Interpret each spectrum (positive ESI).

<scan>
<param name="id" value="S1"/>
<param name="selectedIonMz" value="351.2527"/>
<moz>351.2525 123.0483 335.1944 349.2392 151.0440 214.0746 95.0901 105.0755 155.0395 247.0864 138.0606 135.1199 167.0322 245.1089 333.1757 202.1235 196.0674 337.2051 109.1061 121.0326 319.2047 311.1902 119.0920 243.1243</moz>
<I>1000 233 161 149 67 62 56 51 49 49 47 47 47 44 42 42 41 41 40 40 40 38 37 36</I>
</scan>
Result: Tentative composition C19H36NaO4+. Another ion of the same compound would help confirm this. Elutes at 6.8 min.

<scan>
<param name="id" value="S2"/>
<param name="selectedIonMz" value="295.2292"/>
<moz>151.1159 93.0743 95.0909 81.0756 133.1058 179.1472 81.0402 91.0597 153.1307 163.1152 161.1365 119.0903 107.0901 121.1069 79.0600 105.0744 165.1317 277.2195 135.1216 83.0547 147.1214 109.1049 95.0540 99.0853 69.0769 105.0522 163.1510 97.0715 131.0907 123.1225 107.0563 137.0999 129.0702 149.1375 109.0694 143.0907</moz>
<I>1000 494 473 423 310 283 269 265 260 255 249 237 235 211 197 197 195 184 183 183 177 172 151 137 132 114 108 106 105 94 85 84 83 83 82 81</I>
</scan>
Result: Ion formula C18H31O3+; adduct and structure open. A better scan would help confirm this. Some main peaks are unassigned, so the spectrum may be mixed. Elutes at 6.8 min.

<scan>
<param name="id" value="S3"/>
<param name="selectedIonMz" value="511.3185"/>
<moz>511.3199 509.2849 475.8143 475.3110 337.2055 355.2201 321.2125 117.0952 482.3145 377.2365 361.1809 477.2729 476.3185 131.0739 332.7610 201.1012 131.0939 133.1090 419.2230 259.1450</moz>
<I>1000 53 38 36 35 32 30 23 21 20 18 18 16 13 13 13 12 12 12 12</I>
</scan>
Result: Ion formula C26H49NaO6P+; adduct and structure open. Another ion of the same compound would help confirm this. Elutes at 6.9 min.

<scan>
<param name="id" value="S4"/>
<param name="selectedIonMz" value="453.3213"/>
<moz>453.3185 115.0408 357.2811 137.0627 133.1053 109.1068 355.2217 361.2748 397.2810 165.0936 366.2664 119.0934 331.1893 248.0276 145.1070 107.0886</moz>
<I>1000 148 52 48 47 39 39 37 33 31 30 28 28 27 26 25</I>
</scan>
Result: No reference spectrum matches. Formula: undetermined. Low-mass fragments fit 165.0936 C10H13O2+, 115.0408 C5H7O3+. Elutes at 6.9 min.

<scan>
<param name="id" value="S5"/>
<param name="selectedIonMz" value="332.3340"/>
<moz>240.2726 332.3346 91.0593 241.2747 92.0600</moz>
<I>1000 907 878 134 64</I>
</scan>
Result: Ion formula C23H42N+; adduct and structure open. A better scan would help confirm this. Elutes at 7.1 min.

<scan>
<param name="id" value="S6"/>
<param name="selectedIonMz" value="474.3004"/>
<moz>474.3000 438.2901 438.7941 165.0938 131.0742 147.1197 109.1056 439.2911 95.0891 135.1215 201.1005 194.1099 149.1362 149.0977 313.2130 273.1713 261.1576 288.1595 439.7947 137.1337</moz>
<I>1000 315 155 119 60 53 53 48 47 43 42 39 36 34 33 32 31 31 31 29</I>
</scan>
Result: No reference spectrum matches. Formula: undetermined. Low-mass fragments fit 165.0938 C10H13O2+, 137.1337 C10H17+. Elutes at 7.1 min.

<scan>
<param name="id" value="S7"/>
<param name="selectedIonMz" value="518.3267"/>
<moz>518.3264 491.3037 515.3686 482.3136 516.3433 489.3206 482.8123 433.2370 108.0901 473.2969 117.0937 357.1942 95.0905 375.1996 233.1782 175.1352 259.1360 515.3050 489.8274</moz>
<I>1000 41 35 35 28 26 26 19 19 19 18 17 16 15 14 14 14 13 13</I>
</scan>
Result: Tentative composition C26H49NO7P+. A better scan would help confirm this. Elutes at 7.1 min.

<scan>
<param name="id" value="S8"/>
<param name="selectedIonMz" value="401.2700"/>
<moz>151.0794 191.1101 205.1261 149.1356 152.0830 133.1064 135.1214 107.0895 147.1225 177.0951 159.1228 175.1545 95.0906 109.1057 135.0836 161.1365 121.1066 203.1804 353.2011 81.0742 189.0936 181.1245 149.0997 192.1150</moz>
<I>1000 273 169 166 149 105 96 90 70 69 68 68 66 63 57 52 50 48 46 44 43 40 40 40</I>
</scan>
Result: Tentative composition C25H37O4+. A better scan would help confirm this. Some main peaks are unassigned, so the spectrum may be mixed. Elutes at 7.1 min.

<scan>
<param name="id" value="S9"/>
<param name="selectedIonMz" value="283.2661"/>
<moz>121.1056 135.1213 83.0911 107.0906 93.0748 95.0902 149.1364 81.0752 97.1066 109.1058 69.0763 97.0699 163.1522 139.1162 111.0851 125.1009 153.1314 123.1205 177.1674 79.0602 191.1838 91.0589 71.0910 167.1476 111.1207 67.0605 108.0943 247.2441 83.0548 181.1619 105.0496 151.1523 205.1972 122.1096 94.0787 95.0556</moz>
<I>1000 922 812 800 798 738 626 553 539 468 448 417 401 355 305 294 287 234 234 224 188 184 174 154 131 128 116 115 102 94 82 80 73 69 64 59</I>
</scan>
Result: Tentative composition C18H35O2+. A better scan would help confirm this. Some main peaks are unassigned, so the spectrum may be mixed. Elutes at 7.2 min.

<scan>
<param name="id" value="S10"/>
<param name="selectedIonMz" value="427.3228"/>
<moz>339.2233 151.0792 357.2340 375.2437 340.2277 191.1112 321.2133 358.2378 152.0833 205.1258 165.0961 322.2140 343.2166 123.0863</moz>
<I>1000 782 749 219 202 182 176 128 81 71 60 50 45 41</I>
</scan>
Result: Tentative composition C28H43O3+. Some main peaks are unassigned, so the spectrum may be mixed. Elutes at 7.3 min.

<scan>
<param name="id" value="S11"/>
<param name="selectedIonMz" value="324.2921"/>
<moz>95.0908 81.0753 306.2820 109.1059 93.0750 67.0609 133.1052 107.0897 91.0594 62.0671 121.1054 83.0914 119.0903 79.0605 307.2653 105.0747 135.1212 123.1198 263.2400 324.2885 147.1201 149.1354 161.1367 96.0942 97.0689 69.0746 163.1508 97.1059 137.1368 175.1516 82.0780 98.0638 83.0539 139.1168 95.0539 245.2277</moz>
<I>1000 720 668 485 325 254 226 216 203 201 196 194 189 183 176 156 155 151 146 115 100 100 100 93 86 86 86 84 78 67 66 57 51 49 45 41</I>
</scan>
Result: Ion formula C20H38NO2+; adduct and structure open. A better scan would help confirm this. Some main peaks are unassigned, so the spectrum may be mixed. Elutes at 7.3 min.

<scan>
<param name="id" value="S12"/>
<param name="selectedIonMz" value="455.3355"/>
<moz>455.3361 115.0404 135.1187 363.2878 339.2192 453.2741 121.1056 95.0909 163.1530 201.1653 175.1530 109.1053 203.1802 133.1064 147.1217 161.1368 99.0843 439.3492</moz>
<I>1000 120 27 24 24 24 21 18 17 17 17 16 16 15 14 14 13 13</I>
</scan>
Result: Tentative composition C24H48NaO6+. A better scan would help confirm this. Elutes at 7.3 min.

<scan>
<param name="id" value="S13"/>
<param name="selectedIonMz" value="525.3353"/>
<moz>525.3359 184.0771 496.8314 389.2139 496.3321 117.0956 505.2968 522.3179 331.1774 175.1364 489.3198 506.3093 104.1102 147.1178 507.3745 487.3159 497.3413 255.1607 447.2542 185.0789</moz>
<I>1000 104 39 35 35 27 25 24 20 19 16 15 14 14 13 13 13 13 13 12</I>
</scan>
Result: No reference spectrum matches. Formula: undetermined. Precursor loses CO to 497.3413. Low-mass fragments fit 147.1178 C11H15+. Elutes at 7.4 min.

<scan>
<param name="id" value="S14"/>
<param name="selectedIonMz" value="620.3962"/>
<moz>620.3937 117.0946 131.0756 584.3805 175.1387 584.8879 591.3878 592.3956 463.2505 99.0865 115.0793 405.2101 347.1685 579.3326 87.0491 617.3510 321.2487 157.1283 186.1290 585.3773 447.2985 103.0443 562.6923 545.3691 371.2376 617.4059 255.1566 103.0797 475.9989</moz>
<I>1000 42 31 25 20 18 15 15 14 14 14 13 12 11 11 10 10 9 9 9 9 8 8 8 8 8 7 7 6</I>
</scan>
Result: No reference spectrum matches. Formula: undetermined. Precursor loses 2 H2O to 584.3805, C2H5NO2 to 545.3691. Elutes at 7.5 min.

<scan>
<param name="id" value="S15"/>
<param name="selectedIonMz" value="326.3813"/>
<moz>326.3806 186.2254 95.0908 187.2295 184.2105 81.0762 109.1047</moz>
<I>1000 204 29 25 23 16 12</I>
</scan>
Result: Ion formula C22H48N+; adduct and structure open. A better scan would help confirm this. Elutes at 7.5 min.

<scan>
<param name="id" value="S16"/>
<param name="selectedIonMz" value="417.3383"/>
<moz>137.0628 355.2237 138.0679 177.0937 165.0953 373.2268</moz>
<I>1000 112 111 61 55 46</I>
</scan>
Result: Ion formula C27H45O3+; adduct and structure open. A better scan would help confirm this. Some main peaks are unassigned, so the spectrum may be mixed. Elutes at 7.5 min.

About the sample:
Organism or sample type: Mus musculus
MS platform: impact
Study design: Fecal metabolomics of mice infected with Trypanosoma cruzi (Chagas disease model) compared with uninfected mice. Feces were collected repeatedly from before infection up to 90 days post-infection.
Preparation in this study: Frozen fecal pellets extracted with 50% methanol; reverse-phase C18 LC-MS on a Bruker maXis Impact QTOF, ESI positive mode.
Time: day 21 post-infection
Infection phase: post
Latitude and longitude as deposited: 32.84 N, 117.26 W
Health: Chagas disease (infected)
Treatment: Trypanosoma cruzi infection (CL+Luc)
Material: feces
Method: LC-MS C18 positive ESI, maXis Impact
Extract: 50% methanol
MassIVE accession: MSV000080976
